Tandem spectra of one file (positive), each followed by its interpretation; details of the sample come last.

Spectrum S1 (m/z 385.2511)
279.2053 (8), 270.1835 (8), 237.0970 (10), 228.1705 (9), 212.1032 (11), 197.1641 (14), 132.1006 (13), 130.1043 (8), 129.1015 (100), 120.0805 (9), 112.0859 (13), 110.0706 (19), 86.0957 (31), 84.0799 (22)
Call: By mass alone: 86.0957 C5H12N+, 84.0799 C5H10N+. Often a marker: 86.0957 (leucine or isoleucine immonium), 84.0799 (lysine or pipecolate immonium); isomers are possible. No confident formula. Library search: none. tR 3.4 min.

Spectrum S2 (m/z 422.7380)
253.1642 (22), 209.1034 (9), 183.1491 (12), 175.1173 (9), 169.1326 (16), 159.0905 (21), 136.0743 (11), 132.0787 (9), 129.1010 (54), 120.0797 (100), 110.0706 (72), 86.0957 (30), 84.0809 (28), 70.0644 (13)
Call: By mass alone: 86.0957 C5H12N+, 84.0809 C5H10N+, 70.0644 C4H8N+. Often a marker: 86.0957 (leucine or isoleucine immonium), 84.0809 (lysine or pipecolate immonium); isomers are possible. No confident formula. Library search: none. tR 3.4 min.

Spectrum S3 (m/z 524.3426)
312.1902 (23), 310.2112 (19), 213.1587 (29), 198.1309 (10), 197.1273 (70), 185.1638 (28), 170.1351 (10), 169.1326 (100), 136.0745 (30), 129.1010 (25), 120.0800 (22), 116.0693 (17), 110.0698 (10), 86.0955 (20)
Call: By mass alone: 86.0955 C5H12N+. Often a marker: 86.0955 (leucine or isoleucine immonium); isomers are possible. No confident formula. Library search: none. tR 3.4 min.

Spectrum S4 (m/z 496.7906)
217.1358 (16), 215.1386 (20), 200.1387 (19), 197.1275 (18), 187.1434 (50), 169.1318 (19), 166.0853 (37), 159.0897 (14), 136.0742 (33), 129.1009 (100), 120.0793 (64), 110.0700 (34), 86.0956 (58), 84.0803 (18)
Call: By mass alone: 86.0956 C5H12N+, 84.0803 C5H10N+. Often a marker: 86.0956 (leucine or isoleucine immonium), 84.0803 (lysine or pipecolate immonium); isomers are possible. No confident formula. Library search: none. tR 3.4 min.

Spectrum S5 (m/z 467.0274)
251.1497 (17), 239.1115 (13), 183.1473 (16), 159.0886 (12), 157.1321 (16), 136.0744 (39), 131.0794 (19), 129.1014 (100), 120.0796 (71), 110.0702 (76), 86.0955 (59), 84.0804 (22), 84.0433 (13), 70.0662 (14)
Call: By mass alone: 86.0955 C5H12N+, 84.0804 C5H10N+, 70.0662 C4H8N+. Often a marker: 86.0955 (leucine or isoleucine immonium), 84.0804 (lysine or pipecolate immonium); isomers are possible. No confident formula. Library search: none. tR 3.4 min.

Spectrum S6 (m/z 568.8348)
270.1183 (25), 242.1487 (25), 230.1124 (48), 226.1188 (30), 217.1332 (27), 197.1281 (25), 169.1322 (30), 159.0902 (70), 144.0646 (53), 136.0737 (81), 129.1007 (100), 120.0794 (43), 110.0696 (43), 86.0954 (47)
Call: No confident formula. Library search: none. tR 3.4 min.

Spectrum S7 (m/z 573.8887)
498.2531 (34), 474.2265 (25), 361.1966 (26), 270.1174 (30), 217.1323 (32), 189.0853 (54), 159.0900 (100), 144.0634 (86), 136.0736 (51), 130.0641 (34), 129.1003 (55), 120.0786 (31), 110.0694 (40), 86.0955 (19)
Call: By mass alone: 86.0955 C5H12N+. Often a marker: 86.0955 (leucine or isoleucine immonium); isomers are possible. No confident formula. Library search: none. tR 3.4 min.

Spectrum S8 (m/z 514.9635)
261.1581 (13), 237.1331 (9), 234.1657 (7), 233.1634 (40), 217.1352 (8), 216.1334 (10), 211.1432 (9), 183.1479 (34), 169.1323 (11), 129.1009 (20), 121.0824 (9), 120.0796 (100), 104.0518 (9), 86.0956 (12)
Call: By mass alone: 86.0956 C5H12N+. No confident formula. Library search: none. tR 3.5 min.

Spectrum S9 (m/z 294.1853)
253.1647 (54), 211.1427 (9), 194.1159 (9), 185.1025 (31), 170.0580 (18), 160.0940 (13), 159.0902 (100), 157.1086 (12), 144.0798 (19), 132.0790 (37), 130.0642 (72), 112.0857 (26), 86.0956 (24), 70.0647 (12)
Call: By mass alone: 86.0956 C5H12N+, 70.0647 C4H8N+. Often a marker: 86.0956 (leucine or isoleucine immonium); isomers are possible. No confident formula. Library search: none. tR 3.5 min.

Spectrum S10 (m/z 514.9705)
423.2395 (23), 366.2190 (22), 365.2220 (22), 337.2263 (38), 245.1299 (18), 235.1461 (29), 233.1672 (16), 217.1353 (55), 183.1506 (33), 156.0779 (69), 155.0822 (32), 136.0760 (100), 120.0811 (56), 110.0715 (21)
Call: No confident formula. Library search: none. tR 3.5 min.

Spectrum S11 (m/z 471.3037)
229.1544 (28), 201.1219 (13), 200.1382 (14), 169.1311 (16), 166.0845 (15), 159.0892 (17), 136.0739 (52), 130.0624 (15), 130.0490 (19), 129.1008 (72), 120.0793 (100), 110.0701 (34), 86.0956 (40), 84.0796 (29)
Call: By mass alone: 86.0956 C5H12N+. Often a marker: 86.0956 (leucine or isoleucine immonium); isomers are possible. No confident formula. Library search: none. tR 3.6 min.

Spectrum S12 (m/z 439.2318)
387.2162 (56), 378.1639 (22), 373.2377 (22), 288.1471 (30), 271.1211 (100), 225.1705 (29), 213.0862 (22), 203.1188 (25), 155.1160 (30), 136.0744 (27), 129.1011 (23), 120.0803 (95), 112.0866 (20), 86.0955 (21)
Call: By mass alone: 112.0866 C5H10N3+, 86.0955 C5H12N+. Often a marker: 86.0955 (leucine or isoleucine immonium); isomers are possible. No confident formula. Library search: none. tR 3.6 min.

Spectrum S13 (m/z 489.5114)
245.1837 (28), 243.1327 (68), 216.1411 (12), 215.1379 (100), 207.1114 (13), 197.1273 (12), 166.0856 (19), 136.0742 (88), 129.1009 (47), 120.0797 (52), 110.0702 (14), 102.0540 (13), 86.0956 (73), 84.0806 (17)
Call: By mass alone: 86.0956 C5H12N+, 84.0806 C5H10N+. Often a marker: 86.0956 (leucine or isoleucine immonium), 84.0806 (lysine or pipecolate immonium); isomers are possible. No confident formula. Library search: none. tR 3.6 min.

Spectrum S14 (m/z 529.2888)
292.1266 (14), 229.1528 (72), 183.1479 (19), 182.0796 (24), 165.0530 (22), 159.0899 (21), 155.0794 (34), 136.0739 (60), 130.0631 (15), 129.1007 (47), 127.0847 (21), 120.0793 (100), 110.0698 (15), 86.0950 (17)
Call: No confident formula. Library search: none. tR 3.7 min.

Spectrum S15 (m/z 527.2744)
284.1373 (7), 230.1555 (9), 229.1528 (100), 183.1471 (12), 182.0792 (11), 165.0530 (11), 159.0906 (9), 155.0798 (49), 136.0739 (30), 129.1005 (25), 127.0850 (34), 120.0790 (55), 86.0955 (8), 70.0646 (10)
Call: By mass alone: 70.0646 C4H8N+. No confident formula. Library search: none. tR 3.7 min.

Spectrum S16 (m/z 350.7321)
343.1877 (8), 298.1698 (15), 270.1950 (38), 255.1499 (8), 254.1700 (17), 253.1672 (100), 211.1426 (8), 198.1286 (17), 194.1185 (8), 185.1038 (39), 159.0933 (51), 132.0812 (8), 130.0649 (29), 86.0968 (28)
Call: By mass alone: 132.0812 C9H10N+, 130.0649 C9H8N+, 86.0968 C5H12N+. Often a marker: 130.0649 (indole methylene), 86.0968 (leucine or isoleucine immonium); isomers are possible. No confident formula. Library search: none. tR 4.0 min.

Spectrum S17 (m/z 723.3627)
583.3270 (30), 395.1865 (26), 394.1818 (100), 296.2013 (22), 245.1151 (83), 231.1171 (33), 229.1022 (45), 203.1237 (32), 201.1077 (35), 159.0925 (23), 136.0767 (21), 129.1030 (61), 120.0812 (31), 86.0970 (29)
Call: By mass alone: 136.0767 C8H10NO+, 86.0970 C5H12N+. Often a marker: 136.0767 (tyrosine immonium), 86.0970 (leucine or isoleucine immonium); isomers are possible. No confident formula. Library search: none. tR 4.1 min.

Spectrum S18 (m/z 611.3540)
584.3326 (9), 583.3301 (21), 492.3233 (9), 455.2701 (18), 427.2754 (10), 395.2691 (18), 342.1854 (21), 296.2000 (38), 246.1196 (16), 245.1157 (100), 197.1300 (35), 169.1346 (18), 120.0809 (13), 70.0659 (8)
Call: By mass alone: 169.1346 C9H17N2O+, 70.0659 C4H8N+. No confident formula. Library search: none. tR 4.2 min.

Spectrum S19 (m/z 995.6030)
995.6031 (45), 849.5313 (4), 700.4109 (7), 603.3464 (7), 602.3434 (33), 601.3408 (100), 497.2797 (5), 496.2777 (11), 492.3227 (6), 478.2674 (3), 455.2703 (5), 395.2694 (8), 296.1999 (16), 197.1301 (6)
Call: Tentative composition C50H79N10O11+. Confidence 0.86. tR 4.2 min.
Annotated peaks: 197.1301: C10H17N2O2+ | 995.6031: C50H79N10O11+ (precursor)

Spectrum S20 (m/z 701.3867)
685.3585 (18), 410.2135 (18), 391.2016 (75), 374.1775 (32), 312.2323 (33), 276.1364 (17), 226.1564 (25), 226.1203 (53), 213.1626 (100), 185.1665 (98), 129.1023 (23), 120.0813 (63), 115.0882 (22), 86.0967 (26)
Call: By mass alone: 86.0967 C5H12N+. Often a marker: 86.0967 (leucine or isoleucine immonium); isomers are possible. No confident formula. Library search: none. tR 4.2 min.

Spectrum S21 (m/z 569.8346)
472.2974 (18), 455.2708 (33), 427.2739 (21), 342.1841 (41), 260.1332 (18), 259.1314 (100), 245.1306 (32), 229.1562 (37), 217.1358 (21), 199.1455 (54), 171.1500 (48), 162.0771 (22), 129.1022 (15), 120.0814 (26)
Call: No confident formula. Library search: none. tR 4.2 min.

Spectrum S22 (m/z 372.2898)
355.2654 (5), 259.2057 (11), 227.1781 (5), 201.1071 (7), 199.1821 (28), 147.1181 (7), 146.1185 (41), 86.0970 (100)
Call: Candidate ion formulas, none certain: C19H38N3O4+ (79% of fragment height). The first would be C19H37N3O4 as [M+H]+. Under C19H38N3O4+: assigned ions: 259.2057 C18H27O+, 199.1821 C11H23N2O+, 147.1181 C11H15+, 146.1185 C7H16NO2+, 86.0970 C5H12N+. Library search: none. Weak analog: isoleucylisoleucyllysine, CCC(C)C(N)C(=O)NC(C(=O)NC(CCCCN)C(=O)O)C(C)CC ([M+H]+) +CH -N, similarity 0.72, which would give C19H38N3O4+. tR 4.2 min.

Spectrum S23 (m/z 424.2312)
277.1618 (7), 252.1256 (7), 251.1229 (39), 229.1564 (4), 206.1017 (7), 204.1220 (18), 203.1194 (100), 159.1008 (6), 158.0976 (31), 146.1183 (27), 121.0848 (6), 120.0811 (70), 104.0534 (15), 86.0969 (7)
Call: Tentative composition C21H34N3O4S+. Confidence 0.59. tR 4.2 min.
Annotated peaks: 86.0969: C5H12N+ | 104.0534: C4H10NS+ | 146.1183: C7H16NO2+ | 158.0976: C11H12N+ | 203.1194: C12H15N2O+ | 206.1017: C12H16NS+ | 251.1229: C13H19N2OS+ | 277.1618: C17H25OS+

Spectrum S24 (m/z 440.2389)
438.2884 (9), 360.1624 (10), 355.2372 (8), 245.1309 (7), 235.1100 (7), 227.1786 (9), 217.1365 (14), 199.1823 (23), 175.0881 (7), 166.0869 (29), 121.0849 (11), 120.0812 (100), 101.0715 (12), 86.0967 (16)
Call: By mass alone: 101.0715 C4H9N2O+, 86.0967 C5H12N+. Often a marker: 86.0967 (leucine or isoleucine immonium); isomers are possible. Candidate ion formulas, none certain: C25H34N3O2S+ (91% of fragment height). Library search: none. tR 4.2 min.

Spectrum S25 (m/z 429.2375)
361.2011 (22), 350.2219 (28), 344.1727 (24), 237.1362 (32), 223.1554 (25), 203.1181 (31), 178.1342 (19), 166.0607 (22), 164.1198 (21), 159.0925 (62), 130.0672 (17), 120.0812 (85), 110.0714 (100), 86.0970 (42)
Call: By mass alone: 86.0970 C5H12N+. Often a marker: 86.0970 (leucine or isoleucine immonium); isomers are possible. No confident formula. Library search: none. tR 4.2 min.

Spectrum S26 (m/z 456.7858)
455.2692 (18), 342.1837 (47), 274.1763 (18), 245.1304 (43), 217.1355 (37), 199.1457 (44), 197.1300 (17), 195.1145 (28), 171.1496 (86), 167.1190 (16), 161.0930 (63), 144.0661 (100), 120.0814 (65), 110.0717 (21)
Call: By mass alone: 167.1190 C9H15N2O+, 144.0661 C6H10NO3+. No confident formula. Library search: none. tR 4.3 min.

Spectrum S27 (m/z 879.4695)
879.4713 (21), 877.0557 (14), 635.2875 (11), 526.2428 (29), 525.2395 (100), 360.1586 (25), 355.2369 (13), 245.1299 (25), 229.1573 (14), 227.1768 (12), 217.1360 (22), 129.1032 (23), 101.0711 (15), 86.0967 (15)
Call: By mass alone: 101.0711 C4H9N2O+, 86.0967 C5H12N+. No confident formula. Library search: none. tR 4.3 min.

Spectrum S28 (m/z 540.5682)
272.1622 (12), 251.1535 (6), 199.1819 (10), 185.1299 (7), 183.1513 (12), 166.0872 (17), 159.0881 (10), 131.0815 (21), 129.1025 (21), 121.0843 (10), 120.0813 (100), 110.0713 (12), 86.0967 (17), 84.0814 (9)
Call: By mass alone: 131.0815 C5H11N2O2+, 86.0967 C5H12N+, 84.0814 C5H10N+. Often a marker: 86.0967 (leucine or isoleucine immonium); isomers are possible. No confident formula. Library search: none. tR 4.3 min.

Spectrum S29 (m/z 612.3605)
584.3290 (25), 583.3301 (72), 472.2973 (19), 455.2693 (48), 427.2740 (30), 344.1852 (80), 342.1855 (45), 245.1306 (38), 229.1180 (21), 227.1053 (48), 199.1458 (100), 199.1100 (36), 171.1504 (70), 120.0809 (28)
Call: Precursor loses C2H4 to 584.3290. By mass alone: 171.1504 C9H19N2O+. No confident formula. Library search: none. tR 4.3 min.

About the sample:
Source: Mus musculus
Acquired on: impact
Sample: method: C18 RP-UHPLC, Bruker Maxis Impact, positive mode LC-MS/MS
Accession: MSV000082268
